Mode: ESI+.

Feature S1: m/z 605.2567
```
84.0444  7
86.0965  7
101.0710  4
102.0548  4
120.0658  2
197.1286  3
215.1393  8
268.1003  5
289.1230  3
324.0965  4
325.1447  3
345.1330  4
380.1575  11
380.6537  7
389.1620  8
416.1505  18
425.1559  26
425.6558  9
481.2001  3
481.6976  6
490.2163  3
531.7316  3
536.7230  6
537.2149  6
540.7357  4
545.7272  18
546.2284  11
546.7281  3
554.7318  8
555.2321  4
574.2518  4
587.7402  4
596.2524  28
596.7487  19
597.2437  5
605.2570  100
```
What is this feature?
Fragments with one fitting formula: 120.0658 C4H10NO3+, 102.0548 C4H8NO2+, 101.0710 C4H9N2O+, 86.0965 C5H12N+, 84.0444 C4H6NO+. Commonly read as 86.0965 (leucine or isoleucine immonium), 84.0444 (glutamate or glutamine fragment), though other structures fit. No confident formula. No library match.
